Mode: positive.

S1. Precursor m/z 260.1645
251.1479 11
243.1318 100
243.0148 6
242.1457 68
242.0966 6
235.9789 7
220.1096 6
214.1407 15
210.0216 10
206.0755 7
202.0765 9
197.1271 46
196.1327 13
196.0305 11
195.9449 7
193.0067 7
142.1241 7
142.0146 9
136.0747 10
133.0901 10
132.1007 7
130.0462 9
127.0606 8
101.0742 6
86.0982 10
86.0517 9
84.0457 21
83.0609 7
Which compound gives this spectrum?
Ion formula probably C16H22NO2+. Much of the strong signal is not assigned to this ion. RT = 38 s

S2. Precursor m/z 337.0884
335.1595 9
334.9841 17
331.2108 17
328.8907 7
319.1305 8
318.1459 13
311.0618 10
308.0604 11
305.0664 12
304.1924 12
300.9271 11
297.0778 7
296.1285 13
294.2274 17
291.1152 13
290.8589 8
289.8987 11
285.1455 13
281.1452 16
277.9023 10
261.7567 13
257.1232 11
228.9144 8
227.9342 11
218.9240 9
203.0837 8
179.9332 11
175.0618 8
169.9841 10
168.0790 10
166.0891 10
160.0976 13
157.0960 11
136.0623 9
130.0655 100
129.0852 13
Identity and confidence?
Losses from the precursor: HPO3 to 257.1232. Small ions: 130.0655 C9H8N+. RT = 66 s

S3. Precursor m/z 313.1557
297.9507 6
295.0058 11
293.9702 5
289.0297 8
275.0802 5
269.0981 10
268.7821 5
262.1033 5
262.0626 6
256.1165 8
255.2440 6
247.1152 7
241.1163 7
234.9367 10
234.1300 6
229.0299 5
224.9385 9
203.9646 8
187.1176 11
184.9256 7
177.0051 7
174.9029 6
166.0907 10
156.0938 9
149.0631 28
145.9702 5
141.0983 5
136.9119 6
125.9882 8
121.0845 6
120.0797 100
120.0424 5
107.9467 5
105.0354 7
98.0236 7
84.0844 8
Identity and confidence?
Tentatively Phe-Phe, NC(Cc1ccccc1)C(=O)NC(Cc1ccccc1)C(=O)O or a related isomer (C18H20N2O3, [M+H]+). Class: Carboxylic acids and derivatives. (p = 0.58). RT = 161 s.
Candidates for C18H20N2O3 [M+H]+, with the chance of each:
Phe-Phe, NC(Cc1ccccc1)C(=O)NC(Cc1ccccc1)C(=O)O: 58%
something else: 42%

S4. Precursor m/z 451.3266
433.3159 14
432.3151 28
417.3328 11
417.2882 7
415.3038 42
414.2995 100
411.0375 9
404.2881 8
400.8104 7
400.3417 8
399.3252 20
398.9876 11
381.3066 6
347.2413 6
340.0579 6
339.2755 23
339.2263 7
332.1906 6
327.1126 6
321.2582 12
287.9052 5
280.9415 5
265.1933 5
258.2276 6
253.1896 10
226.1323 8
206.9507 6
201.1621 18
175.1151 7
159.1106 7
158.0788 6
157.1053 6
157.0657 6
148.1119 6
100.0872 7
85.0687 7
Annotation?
Ion formula probably C23H47O8+. May be an in-source fragment. (p = 0.68). RT = 279 s

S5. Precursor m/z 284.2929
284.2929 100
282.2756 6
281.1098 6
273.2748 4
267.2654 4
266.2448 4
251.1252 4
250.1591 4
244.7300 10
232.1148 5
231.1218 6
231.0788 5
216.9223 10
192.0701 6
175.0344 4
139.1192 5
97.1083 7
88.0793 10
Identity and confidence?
Ion formula probably C18H38NO+. This scan alone may not settle the call. RT = 440 s

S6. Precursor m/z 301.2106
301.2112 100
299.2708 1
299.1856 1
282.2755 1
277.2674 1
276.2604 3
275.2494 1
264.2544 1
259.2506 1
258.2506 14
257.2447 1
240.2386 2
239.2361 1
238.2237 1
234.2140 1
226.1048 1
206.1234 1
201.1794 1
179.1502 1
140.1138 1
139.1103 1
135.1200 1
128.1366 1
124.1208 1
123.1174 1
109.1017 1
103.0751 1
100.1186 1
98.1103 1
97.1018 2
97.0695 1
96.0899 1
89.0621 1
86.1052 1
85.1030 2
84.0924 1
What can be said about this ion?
Small ions: 123.1174 C9H15+, 97.1018 C7H13+. RT = 448 s

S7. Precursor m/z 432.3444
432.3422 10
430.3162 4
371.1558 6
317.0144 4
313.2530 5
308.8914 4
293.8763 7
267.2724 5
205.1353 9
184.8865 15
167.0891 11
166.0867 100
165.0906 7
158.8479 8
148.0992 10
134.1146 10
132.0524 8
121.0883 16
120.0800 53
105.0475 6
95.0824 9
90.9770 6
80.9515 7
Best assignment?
Ion formula C27H46NO3+; adduct and structure open. This scan alone may not settle the call. (p = 0.97). RT = 477 s

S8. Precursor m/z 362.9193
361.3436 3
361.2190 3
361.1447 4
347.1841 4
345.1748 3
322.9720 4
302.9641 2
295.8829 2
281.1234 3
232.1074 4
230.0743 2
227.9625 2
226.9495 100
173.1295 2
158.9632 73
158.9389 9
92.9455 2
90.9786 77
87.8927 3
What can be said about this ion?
Reads as inorganic or metal-containing ion. (p = 0.80). RT = 631 s

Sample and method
Species: Homo sapiens
MS platform: impact
Study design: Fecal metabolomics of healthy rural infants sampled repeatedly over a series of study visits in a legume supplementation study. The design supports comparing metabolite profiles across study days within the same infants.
Run details: clinical group: healthy; material: feces; time: day 12; extract: ethanol-water (9:1); method: C18 reverse phase, ESI positive, Maxis Impact HD
Project: Malawi Legume Study
